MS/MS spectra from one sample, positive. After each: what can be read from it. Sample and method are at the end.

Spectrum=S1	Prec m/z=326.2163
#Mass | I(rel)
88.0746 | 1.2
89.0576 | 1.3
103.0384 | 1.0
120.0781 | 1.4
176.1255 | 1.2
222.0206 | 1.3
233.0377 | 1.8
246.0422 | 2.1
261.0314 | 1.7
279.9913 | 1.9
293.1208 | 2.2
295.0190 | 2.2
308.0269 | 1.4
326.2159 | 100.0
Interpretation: Fragments with one fitting formula: 103.0384 C4H7O3+, 88.0746 C4H10NO+. RT 2.0 min.

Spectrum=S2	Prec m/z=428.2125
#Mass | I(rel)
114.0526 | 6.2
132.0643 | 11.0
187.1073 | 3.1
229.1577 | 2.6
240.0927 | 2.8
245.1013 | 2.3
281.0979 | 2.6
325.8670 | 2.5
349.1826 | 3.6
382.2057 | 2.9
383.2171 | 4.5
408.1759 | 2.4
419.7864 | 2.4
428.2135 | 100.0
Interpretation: Neutral losses: CH2O2 to 382.2057. Fragments with one fitting formula: 132.0643 C5H10NO3+. RT 2.1 min.

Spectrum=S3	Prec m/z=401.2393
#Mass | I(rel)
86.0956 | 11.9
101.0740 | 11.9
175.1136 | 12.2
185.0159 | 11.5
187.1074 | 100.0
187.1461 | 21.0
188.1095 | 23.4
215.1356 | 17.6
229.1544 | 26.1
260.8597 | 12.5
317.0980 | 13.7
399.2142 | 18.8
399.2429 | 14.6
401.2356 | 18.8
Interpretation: Best ion formula, uncertain: C18H33N4O6+. RT 2.1 min.

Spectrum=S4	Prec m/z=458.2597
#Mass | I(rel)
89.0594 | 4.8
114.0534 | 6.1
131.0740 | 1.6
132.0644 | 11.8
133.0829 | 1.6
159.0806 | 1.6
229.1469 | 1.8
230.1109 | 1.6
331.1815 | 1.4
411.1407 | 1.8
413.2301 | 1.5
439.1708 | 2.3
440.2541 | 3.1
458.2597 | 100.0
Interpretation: Fragments with one fitting formula: 132.0644 C5H10NO3+, 114.0534 C5H8NO2+, 89.0594 C4H9O2+. RT 2.2 min.

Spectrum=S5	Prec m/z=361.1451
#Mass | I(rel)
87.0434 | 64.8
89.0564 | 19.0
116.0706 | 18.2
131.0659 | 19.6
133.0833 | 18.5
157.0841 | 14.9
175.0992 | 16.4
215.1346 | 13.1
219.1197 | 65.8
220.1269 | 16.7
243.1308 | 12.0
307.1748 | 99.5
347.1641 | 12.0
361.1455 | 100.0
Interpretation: Fragments with one fitting formula: 116.0706 C5H10NO2+, 87.0434 C4H7O2+. RT 2.3 min.

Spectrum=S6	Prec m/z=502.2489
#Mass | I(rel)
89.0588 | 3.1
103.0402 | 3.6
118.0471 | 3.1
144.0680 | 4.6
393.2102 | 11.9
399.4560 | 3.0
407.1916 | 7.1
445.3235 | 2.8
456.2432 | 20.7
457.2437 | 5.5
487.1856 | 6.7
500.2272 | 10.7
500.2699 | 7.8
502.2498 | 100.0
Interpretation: Fragments with one fitting formula: 89.0588 C4H9O2+. RT 2.3 min.

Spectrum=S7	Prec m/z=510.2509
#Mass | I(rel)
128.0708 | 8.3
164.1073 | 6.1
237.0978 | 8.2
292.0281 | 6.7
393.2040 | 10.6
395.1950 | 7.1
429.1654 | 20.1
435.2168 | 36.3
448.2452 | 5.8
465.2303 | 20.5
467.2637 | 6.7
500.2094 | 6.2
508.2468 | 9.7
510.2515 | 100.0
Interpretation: Neutral losses: C2H5NO2 to 435.2168. RT 2.3 min.

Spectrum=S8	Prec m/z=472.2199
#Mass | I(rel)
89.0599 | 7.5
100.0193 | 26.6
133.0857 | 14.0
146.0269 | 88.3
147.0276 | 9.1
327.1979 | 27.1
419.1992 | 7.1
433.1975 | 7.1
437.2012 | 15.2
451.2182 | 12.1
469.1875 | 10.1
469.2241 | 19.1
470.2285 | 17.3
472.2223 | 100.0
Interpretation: Fragments with one fitting formula: 133.0857 C6H13O3+, 89.0599 C4H9O2+. RT 2.4 min.

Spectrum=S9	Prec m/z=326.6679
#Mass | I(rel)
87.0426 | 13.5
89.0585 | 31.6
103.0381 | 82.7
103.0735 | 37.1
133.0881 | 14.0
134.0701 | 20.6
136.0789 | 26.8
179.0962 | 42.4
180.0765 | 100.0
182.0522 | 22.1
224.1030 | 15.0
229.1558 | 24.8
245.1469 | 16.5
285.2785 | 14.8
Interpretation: Fragments with one fitting formula: 103.0381 C4H7O3+, 89.0585 C4H9O2+, 87.0426 C4H7O2+. RT 2.4 min.

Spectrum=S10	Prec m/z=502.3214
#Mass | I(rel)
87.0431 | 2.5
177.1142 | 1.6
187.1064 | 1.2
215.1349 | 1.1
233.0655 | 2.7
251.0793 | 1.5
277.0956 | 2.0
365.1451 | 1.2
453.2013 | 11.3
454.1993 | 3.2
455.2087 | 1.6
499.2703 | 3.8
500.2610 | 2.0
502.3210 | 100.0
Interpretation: Best ion formula, uncertain: C22H48NO11+. This spectrum alone may not be enough to confirm it. RT 2.6 min.

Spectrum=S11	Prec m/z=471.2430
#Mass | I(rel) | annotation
87.0427 | 100.0 | C4H7O2+
89.0588 | 48.0 | C4H9O2+
103.0381 | 66.2 | C4H7O3+
129.0549 | 29.8 | 
131.0692 | 23.6 | C6H11O3+
133.0854 | 40.2 | C6H13O3+
147.0634 | 21.1 | C6H11O4+
177.1120 | 16.2 | 
191.0894 | 28.4 | C8H15O5+
219.1196 | 16.2 | 
453.1871 | 16.8 | 
455.2480 | 17.0 | 
468.1854 | 58.7 | 
469.1790 | 25.1 | 
Interpretation: Tentatively COC(=O)CCOCCOCCOCCOCCOCCOCCOCCOCC(=O)O or a related isomer (C20H38O12, [M+H]+). Likely class: Carboxylic acids and derivatives. Estimated probability 0.51. RT 2.6 min.
Ranked candidates for C20H38O12 [M+H]+: COC(=O)CCOCCOCCOCCOCCOCCOCCOCCOCC(=O)O (0.25); CC(=O)OCCOCCOCCOCCOCCOCCOCCOCCOCC(=O)O (0.04); none of these (0.71)

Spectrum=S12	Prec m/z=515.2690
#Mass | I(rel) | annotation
87.0436 | 100.0 | C4H7O2+
89.0593 | 53.6 | C4H9O2+
103.0383 | 77.9 | C4H7O3+
129.0526 | 27.8 | 
131.0675 | 20.4 | 
133.0857 | 54.3 | C6H13O3+
175.0943 | 19.5 | C8H15O4+
219.1228 | 16.8 | 
235.1174 | 22.6 | C10H19O6+
459.2813 | 29.3 | 
499.2776 | 16.8 | 
512.2018 | 17.2 | 
513.2019 | 34.6 | 
515.2639 | 34.8 | C22H43O13+ precursor
Interpretation: Ion C22H43O13+, likely [M+H]+ of C22H42O13; structure open. Likely class: Carboxylic acids and derivatives. Estimated probability 0.86. RT 2.7 min.
Ranked candidates for C22H42O13 [M+H]+: CC(=O)OCCOCCOCCOCCOCCOCCOCCOCCOCCOCC(=O)O (0.12); O=CCOCCOCCOCCOCCOCCOCCOCCOCCOCCOCC(=O)O (0.12); O=C(O)CCOCCOCCOCCOCCOCCOCCOCCOCCOCCC(=O)O (0.03); none of these (0.73)

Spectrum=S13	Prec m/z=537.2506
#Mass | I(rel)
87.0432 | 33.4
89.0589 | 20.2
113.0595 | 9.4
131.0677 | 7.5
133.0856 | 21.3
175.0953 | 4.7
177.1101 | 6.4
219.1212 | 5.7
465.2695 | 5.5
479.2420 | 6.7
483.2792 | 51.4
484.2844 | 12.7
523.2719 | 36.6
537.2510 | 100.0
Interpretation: Ion formula C22H42NaO13+; adduct and structure open. This ion alone may not settle the call. RT 2.7 min.

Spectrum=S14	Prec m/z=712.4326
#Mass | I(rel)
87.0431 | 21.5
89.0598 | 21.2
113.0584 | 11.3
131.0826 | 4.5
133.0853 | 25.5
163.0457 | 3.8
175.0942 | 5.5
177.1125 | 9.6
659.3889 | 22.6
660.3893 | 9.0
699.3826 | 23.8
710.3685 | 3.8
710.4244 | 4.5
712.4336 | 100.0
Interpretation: Fragments with one fitting formula: 133.0853 C6H13O3+, 89.0598 C4H9O2+, 87.0431 C4H7O2+. RT 3.0 min.

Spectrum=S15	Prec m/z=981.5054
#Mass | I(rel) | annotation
131.0847 | 14.6 | C10H11+
147.0786 | 14.1 | C10H11O+
149.0954 | 17.8 | C10H13O+
184.1133 | 12.7 | 
195.1040 | 11.1 | 
199.0984 | 12.5 | 
213.1262 | 11.4 | C15H17O+
237.1421 | 15.9 | 
301.0781 | 12.9 | 
301.1542 | 33.9 | C20H22NaO+
349.1829 | 36.6 | 
942.5024 | 10.4 | 
979.5122 | 23.6 | 
981.5030 | 100.0 | C48H78NaO19+ precursor
Interpretation: Best ion formula, uncertain: C48H78NaO19+. This ion alone may not settle the call. Estimated probability 0.78. RT 4.2 min.

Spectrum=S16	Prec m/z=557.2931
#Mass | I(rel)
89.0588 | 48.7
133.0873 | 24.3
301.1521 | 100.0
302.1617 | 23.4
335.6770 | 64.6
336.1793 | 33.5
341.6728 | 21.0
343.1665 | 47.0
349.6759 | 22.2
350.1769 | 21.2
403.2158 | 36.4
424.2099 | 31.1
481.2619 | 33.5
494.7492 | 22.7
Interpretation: Fragments with one fitting formula: 89.0588 C4H9O2+. RT 4.3 min.

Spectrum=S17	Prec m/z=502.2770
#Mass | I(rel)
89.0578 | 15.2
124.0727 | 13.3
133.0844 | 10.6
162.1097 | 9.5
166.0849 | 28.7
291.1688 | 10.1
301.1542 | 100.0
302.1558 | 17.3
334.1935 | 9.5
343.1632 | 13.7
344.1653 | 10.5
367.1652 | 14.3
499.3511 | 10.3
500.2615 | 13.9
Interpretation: Best ion formula, uncertain: C28H40NO7+. This spectrum alone may not be enough to confirm it. RT 4.3 min.

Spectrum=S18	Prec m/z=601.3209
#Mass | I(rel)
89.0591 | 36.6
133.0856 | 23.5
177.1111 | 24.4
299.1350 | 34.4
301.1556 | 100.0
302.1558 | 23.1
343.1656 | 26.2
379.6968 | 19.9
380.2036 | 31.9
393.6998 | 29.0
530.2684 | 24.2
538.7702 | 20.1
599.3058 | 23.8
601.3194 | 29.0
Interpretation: Fragments with one fitting formula: 133.0856 C6H13O3+, 89.0591 C4H9O2+. RT 4.3 min.

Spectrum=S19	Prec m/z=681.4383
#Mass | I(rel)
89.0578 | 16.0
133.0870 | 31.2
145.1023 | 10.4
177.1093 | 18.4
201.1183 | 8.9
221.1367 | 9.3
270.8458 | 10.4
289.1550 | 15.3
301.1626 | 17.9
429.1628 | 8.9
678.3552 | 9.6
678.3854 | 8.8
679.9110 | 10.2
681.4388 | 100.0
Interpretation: Unknown. RT 4.4 min.

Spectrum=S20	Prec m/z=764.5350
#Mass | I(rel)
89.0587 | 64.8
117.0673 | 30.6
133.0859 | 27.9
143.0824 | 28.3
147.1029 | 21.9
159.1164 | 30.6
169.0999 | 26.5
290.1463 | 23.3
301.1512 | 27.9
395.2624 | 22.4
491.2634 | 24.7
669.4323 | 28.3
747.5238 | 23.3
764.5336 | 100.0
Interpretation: Fragments with one fitting formula: 169.0999 C13H13+, 159.1164 C12H15+, 133.0859 C6H13O3+, 89.0587 C4H9O2+. RT 4.4 min.

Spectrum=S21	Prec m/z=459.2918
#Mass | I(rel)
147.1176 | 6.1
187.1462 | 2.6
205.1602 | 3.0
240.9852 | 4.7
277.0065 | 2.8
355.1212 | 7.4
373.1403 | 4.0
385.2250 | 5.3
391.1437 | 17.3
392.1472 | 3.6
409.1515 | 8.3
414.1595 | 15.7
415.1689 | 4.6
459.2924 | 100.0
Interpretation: Unassigned. RT 4.9 min.

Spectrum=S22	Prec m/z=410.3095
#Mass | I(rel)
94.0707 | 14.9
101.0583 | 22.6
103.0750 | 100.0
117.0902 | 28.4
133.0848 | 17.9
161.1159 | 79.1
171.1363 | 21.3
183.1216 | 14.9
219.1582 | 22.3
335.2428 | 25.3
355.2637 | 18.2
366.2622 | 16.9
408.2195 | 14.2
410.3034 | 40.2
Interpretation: Fragments with one fitting formula: 103.0750 C5H11O2+. Formula candidates: C20H44NO7+ (score 0.10, explains 55%). RT 4.9 min.

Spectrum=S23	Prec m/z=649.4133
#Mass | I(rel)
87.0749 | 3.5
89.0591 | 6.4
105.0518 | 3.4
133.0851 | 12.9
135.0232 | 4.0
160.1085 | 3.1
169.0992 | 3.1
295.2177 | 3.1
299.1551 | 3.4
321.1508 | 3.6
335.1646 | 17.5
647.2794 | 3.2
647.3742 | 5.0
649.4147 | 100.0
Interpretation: Fragments with one fitting formula: 89.0591 C4H9O2+. RT 5.2 min.

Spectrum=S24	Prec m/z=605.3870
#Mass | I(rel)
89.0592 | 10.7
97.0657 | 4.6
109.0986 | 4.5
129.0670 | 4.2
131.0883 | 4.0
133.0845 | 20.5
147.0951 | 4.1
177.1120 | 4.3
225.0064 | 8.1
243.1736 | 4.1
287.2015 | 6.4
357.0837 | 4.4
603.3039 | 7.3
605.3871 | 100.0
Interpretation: Fragments with one fitting formula: 89.0592 C4H9O2+. RT 5.2 min.

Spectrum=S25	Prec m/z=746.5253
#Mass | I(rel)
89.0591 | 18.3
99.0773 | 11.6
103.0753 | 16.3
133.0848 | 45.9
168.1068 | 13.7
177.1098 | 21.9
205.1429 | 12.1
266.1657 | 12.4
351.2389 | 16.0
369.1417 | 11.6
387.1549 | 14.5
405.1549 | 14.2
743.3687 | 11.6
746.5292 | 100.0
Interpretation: Fragments with one fitting formula: 103.0753 C5H11O2+, 89.0591 C4H9O2+. RT 5.4 min.

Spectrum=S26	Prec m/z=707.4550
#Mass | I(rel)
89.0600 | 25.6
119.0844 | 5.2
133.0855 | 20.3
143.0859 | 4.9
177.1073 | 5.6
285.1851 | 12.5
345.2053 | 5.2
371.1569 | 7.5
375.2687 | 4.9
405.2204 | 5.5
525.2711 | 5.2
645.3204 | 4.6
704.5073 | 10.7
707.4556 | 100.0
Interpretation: Fragments with one fitting formula: 133.0855 C6H13O3+, 119.0844 C9H11+, 89.0600 C4H9O2+. RT 5.4 min.

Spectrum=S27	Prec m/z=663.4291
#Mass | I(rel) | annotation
87.0425 | 3.0 | C4H7O2+
89.0586 | 16.8 | C4H9O2+
133.0851 | 12.1 | C6H13O3+
147.1004 | 6.9 | C7H15O3+
177.1098 | 5.0 | 
191.1243 | 5.4 | 
265.1707 | 3.2 | 
335.1643 | 9.8 | C13H28NaO8+
349.1811 | 10.8 | 
350.1847 | 2.8 | 
527.3157 | 3.0 | 
660.4847 | 3.1 | 
661.4037 | 3.3 | 
663.4288 | 100.0 | C32H64NaO12+ precursor
Interpretation: Tentatively CCCCCCCCCCCC(=O)OCCOCCOCCOCCOCCOCCOCCOCCOCCOCCO or a related isomer (C32H64O12, [M+Na]+). Likely class: Fatty Acyls. This ion alone may not settle the call. Estimated probability 0.68. RT 5.5 min.

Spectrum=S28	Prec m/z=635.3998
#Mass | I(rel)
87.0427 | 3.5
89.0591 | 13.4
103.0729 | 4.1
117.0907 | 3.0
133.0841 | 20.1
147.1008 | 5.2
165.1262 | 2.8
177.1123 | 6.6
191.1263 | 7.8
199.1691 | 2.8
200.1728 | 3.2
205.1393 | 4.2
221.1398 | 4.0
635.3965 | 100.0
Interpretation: Fragments with one fitting formula: 117.0907 C6H13O2+, 89.0591 C4H9O2+, 87.0427 C4H7O2+. RT 5.6 min.

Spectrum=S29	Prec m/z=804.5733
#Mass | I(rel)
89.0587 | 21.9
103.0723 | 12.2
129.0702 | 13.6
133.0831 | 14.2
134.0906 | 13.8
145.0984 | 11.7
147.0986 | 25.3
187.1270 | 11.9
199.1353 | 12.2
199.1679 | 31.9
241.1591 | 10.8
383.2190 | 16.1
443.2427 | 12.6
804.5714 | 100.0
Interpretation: Fragments with one fitting formula: 89.0587 C4H9O2+. RT 5.6 min.

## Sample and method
Source: Homo sapiens
Mass spectrometer: maXis
Study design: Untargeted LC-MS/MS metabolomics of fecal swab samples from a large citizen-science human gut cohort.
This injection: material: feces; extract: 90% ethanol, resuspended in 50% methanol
Title: AmericanGut3K dataset
Keywords: Fecal
Accession: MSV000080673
